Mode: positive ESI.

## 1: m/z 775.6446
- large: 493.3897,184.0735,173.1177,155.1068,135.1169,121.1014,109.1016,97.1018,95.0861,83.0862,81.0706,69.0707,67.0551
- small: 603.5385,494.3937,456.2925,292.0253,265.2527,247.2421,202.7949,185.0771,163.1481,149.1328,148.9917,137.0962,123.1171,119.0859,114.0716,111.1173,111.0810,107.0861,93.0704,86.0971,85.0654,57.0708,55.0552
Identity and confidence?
Low-mass fragments fit 123.1171 C9H15+, 121.1014 C9H13+, 119.0859 C9H11+, 111.1173 C8H15+, 111.0810 C7H11O+, 109.1016 C8H13+, 97.1018 C7H13+, 95.0861 C7H11+, 93.0704 C7H9+, 83.0862 C6H11+, 81.0706 C6H9+, 69.0707 C5H9+, 67.0551 C5H7+. RT 4144 s.

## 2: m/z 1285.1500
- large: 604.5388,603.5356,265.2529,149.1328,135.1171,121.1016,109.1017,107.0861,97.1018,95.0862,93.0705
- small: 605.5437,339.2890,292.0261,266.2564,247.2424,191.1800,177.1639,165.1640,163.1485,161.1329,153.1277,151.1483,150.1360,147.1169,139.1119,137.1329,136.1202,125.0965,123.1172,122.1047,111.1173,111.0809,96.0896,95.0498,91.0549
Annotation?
Low-mass fragments fit 165.1640 C12H21+, 163.1485 C12H19+, 151.1483 C11H19+, 137.1329 C10H17+, 123.1172 C9H15+, 121.1016 C9H13+, 111.1173 C8H15+, 109.1017 C8H13+, 107.0861 C8H11+, 97.1018 C7H13+, 95.0862 C7H11+, 93.0705 C7H9+, 91.0549 C7H7+. RT 4144 s.

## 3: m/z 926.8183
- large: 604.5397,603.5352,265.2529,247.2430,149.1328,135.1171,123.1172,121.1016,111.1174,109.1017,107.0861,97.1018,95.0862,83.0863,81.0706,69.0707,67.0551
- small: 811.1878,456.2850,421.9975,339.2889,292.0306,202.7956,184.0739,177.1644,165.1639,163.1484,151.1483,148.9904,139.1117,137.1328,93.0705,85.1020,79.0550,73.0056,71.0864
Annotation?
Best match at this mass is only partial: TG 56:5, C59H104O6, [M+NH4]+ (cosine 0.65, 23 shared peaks). Low-mass fragments fit 163.1484 C12H19+, 151.1483 C11H19+, 123.1172 C9H15+, 121.1016 C9H13+, 111.1174 C8H15+, 109.1017 C8H13+, 107.0861 C8H11+, 97.1018 C7H13+, 95.0862 C7H11+, 93.0705 C7H9+, 83.0863 C6H11+, 81.0706 C6H9+, 79.0550 C6H7+, 71.0864 C5H11+, 69.0707 C5H9+, 67.0551 C5H7+. RT 4145 s.

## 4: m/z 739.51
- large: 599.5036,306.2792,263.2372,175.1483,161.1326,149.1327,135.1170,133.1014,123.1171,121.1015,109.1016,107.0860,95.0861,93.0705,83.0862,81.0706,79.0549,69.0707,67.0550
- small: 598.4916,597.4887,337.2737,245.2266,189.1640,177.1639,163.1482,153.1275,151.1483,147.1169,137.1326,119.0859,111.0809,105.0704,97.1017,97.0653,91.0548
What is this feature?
Ion formula probably C41H73NO8P+. What was isolated is the M+1 isotope of that ion. RT 4152 s.

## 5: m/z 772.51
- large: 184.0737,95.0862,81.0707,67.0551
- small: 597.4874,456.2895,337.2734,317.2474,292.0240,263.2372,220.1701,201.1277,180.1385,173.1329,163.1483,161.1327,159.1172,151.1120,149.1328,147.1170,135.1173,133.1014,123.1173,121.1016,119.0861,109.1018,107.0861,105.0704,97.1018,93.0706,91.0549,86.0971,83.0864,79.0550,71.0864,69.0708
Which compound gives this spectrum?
Low-mass fragments fit 121.1016 C9H13+, 119.0861 C9H11+, 109.1018 C8H13+, 107.0861 C8H11+, 95.0862 C7H11+, 93.0706 C7H9+, 86.0971 C5H12N+, 83.0864 C6H11+, 81.0707 C6H9+, 79.0550 C6H7+, 69.0708 C5H9+, 67.0551 C5H7+. RT 4157 s.

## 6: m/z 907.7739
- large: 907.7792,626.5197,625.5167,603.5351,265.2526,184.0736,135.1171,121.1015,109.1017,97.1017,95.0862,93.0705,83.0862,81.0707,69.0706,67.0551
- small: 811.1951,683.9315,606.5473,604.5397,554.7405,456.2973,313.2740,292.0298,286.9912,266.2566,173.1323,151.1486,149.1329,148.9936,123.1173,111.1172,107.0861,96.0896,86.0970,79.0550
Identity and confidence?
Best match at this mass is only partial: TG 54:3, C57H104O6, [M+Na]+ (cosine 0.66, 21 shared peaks). Low-mass fragments fit 151.1486 C11H19+, 123.1173 C9H15+, 121.1015 C9H13+, 111.1172 C8H15+, 109.1017 C8H13+, 107.0861 C8H11+, 97.1017 C7H13+, 95.0862 C7H11+, 93.0705 C7H9+, 86.0970 C5H12N+, 83.0862 C6H11+, 81.0707 C6H9+, 79.0550 C6H7+, 69.0706 C5H9+, 67.0551 C5H7+. RT 4159 s.

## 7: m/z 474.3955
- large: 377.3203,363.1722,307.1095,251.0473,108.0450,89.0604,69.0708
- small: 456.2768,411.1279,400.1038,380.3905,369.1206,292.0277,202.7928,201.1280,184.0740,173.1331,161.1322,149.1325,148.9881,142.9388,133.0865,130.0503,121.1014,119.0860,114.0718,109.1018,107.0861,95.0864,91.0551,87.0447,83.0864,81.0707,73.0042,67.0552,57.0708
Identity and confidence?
Low-mass fragments fit 133.0865 C6H13O3+, 119.0860 C9H11+, 108.0450 C6H6NO+, 107.0861 C8H11+, 89.0604 C4H9O2+, 83.0864 C6H11+, 81.0707 C6H9+, 69.0708 C5H9+, 57.0708 C4H9+. Often a marker: 89.0604 (polyethylene glycol unit); isomers are possible. RT 4165 s.

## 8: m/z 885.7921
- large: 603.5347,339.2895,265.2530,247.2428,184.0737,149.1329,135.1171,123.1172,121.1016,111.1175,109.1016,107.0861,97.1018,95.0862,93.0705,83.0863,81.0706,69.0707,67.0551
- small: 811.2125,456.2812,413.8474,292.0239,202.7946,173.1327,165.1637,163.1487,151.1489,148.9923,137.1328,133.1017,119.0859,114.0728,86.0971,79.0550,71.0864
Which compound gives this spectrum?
Low-mass fragments fit 165.1637 C12H21+, 163.1487 C12H19+, 137.1328 C10H17+, 133.1017 C10H13+, 123.1172 C9H15+, 121.1016 C9H13+, 119.0859 C9H11+, 111.1175 C8H15+, 109.1016 C8H13+, 107.0861 C8H11+, 97.1018 C7H13+, 95.0862 C7H11+, 93.0705 C7H9+, 86.0971 C5H12N+, 83.0863 C6H11+, 81.0706 C6H9+, 79.0550 C6H7+, 71.0864 C5H11+, 69.0707 C5H9+, 67.0551 C5H7+. RT 4166 s.

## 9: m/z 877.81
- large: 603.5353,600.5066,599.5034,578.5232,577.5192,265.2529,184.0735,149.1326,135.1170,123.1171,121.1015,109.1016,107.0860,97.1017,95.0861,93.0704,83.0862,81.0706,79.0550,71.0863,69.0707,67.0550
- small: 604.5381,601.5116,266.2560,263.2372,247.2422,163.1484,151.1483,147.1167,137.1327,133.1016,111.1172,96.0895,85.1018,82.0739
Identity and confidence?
Ion formula probably C55H106NO6+. RT 4172 s.

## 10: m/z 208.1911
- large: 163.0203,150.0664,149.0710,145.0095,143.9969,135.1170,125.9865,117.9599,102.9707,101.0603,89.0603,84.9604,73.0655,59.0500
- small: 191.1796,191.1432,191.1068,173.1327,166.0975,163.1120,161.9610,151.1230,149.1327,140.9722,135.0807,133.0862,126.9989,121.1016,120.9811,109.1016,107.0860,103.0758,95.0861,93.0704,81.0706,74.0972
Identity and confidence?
Low-mass fragments fit 74.0972 C4H12N+. RT 4180 s.

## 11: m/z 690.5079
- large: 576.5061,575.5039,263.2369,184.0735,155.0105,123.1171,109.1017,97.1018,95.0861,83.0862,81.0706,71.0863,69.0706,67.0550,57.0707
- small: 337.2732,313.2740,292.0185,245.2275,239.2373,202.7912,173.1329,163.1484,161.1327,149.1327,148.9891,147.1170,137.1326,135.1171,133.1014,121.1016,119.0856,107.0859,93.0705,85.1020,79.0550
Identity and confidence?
Low-mass fragments fit 163.1484 C12H19+, 161.1327 C12H17+, 147.1170 C11H15+, 137.1326 C10H17+, 133.1014 C10H13+, 123.1171 C9H15+, 121.1016 C9H13+, 109.1017 C8H13+, 107.0859 C8H11+, 97.1018 C7H13+, 95.0861 C7H11+, 93.0705 C7H9+, 85.1020 C6H13+, 83.0862 C6H11+, 81.0706 C6H9+, 79.0550 C6H7+, 71.0863 C5H11+, 69.0706 C5H9+, 67.0550 C5H7+, 57.0707 C4H9+. RT 4183 s.

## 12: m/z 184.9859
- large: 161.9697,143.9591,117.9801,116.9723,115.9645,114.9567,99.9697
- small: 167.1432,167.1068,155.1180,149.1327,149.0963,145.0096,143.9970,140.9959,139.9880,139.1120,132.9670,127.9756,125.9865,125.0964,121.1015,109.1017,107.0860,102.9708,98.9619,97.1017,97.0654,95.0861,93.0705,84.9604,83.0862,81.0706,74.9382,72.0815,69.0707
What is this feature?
Likely inorganic or metal-containing ion. RT 4187 s.

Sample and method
Organism: Aspergillus aculeatus
Mass spectrometer: Q Exactive
Data set: FAC-MS A terreus
